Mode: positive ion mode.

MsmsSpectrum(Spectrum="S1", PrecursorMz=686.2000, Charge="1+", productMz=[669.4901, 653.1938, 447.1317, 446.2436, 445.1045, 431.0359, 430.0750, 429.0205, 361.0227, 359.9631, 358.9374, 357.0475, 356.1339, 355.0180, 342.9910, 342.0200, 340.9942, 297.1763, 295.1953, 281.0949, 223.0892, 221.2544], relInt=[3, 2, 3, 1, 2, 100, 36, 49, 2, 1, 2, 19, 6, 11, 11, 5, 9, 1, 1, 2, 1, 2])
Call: Reads as siloxane background ion. A better scan would help confirm this. Estimated probability 0.93. Retention 21.8 min.

MsmsSpectrum(Spectrum="S2", PrecursorMz=663.4522, Charge="1+", productMz=[647.5461, 629.5326, 608.3948, 607.3908, 552.3319, 551.3281, 496.2686, 495.2656, 440.2065, 439.2029, 395.2637, 377.2532, 140.9667, 124.9720], relInt=[5, 2, 31, 3, 90, 21, 100, 40, 11, 7, 5, 1, 1, 1], ion=["", "", "C38H57O4P+•", "", "C34H49O4P+•", "C34H48O4P+ (C8H16 lost)", "", "C30H40O4P+ (C12H24 lost)", "", "C26H32O4P+", "", "", "", ""])
Call: [M+H]+ of C42H63O4P, probably Tris(2,4-di-tert-butylphenyl)phosphate, CC(C)(C)c1ccc(OP(=O)(Oc2ccc(C(C)(C)C)cc2C(C)(C)C)Oc2ccc(C(C)(C)C)cc2C(C)(C)C)c(C(C)(C)C)c1. Likely class: Organic phosphoric acids and derivatives. Estimated probability 0.81. Retention 21.7 min.
Ranked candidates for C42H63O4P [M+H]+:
Tris(2,4-di-tert-butylphenyl)phosphate, CC(C)(C)c1ccc(OP(=O)(Oc2ccc(C(C)(C)C)cc2C(C)(C)C)Oc2ccc(C(C)(C)C)cc2C(C)(C)C)c(C(C)(C)C)c1, p=0.81
not listed, p=0.19

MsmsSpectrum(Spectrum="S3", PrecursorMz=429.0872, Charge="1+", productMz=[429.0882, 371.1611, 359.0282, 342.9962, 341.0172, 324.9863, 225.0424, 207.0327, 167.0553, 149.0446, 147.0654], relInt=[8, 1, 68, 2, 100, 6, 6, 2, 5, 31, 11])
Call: Reads as siloxane background ion. Estimated probability 0.95. Retention 21.7 min.

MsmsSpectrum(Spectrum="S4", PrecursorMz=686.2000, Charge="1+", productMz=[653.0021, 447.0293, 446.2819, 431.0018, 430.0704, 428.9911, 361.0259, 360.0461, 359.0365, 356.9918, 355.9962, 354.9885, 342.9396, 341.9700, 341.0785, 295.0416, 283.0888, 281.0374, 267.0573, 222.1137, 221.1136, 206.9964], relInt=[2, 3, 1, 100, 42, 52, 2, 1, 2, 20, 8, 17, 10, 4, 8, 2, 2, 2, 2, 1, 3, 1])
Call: Reads as siloxane background ion. A better scan would help confirm this. Estimated probability 0.93. Retention 21.7 min.

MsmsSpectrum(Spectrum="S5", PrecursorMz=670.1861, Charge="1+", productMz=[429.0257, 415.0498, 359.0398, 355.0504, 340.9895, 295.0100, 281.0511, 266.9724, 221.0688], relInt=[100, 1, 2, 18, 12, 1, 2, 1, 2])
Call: Reads as siloxane background ion. A better scan would help confirm this. Estimated probability 0.93. Retention 21.0 min.

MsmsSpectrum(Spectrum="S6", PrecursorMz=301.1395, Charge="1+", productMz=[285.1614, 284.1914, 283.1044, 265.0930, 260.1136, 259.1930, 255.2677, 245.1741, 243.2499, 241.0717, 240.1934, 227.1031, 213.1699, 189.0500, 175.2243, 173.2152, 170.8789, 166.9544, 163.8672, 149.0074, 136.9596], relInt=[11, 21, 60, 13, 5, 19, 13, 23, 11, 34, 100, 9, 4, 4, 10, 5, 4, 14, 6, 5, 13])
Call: The ion is C16H22NaO4+. This ion alone may not settle the call. Retention 21.9 min.

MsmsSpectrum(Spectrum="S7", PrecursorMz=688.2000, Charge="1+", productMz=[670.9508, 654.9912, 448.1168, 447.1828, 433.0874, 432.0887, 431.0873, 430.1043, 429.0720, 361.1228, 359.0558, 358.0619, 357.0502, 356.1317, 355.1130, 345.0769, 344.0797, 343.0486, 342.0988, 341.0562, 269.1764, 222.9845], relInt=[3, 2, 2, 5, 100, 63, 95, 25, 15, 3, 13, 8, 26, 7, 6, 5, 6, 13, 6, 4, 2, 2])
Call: Ranked ion formulas (unconfirmed): C36H34NO13+ (score 0.12, explains 94%). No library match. Retention 21.7 min.

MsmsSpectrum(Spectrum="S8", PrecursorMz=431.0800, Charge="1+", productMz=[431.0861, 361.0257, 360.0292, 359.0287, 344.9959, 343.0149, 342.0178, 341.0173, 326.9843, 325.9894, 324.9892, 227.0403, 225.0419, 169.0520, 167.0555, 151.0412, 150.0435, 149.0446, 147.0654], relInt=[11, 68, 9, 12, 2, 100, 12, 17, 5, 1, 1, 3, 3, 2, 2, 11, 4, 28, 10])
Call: Reads as inorganic or metal-containing ion. A better scan would help confirm this. Estimated probability 0.78. Retention 21.6 min.

MsmsSpectrum(Spectrum="S9", PrecursorMz=663.4523, Charge="1+", productMz=[608.3951, 607.3901, 552.3322, 551.3285, 496.2689, 495.2660, 440.2066, 439.2029], relInt=[28, 3, 86, 21, 100, 41, 11, 7], ion=["C38H57O4P+•", "", "C34H49O4P+•", "C34H48O4P+ (C8H16 lost)", "", "C30H40O4P+ (C12H24 lost)", "", "C26H32O4P+"])
Call: [M+H]+ of C42H63O4P, probably Tris(2,4-di-tert-butylphenyl)phosphate, CC(C)(C)c1ccc(OP(=O)(Oc2ccc(C(C)(C)C)cc2C(C)(C)C)Oc2ccc(C(C)(C)C)cc2C(C)(C)C)c(C(C)(C)C)c1. Likely class: Organic phosphoric acids and derivatives. Estimated probability 0.82. Retention 21.0 min.
Ranked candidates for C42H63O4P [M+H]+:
Tris(2,4-di-tert-butylphenyl)phosphate, CC(C)(C)c1ccc(OP(=O)(Oc2ccc(C(C)(C)C)cc2C(C)(C)C)Oc2ccc(C(C)(C)C)cc2C(C)(C)C)c(C(C)(C)C)c1, p=0.82
not listed, p=0.18

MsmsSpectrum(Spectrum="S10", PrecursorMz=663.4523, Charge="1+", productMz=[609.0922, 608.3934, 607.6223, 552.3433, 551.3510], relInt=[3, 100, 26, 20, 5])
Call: The ion is C42H64O4P+. A better scan would help confirm this. Retention 21.0 min.

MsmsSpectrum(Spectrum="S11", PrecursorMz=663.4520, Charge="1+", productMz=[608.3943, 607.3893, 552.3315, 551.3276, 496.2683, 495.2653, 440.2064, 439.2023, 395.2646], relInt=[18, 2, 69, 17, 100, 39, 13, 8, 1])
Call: [M+H]+ of C42H63O4P, probably Tris(2,4-di-tert-butylphenyl)phosphate, CC(C)(C)c1ccc(OP(=O)(Oc2ccc(C(C)(C)C)cc2C(C)(C)C)Oc2ccc(C(C)(C)C)cc2C(C)(C)C)c(C(C)(C)C)c1. Retention 21.2 min.

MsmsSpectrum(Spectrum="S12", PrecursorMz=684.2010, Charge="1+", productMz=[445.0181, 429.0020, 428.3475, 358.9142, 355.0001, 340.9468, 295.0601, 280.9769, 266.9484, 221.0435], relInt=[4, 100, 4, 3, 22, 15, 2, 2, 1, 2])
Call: Reads as siloxane background ion. A better scan would help confirm this. Estimated probability 0.93. Retention 21.8 min.

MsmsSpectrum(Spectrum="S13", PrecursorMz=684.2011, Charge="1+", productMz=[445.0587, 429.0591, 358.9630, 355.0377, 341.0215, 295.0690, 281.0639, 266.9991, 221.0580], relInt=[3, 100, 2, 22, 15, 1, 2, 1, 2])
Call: Reads as siloxane background ion. A better scan would help confirm this. Estimated probability 0.93. Retention 21.5 min.

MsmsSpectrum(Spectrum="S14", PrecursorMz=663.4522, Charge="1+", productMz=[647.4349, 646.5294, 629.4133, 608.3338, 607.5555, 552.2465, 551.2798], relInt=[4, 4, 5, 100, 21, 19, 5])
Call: The ion is C42H64O4P+. A better scan would help confirm this. Much of the strong signal is not assigned to this ion. Retention 21.7 min.

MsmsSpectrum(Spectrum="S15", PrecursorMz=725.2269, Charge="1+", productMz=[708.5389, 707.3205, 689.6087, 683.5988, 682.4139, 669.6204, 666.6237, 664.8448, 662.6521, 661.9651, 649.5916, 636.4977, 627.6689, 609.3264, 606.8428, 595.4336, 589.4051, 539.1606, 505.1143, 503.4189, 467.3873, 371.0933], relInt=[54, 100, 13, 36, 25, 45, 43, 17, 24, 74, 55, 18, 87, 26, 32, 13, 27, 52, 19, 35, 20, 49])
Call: Tentative composition C33H41O18+. A better scan would help confirm this. Much of the strong signal is not assigned to this ion. Retention 21.7 min.

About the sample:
Acquired on: LTQ Velos ETD
Run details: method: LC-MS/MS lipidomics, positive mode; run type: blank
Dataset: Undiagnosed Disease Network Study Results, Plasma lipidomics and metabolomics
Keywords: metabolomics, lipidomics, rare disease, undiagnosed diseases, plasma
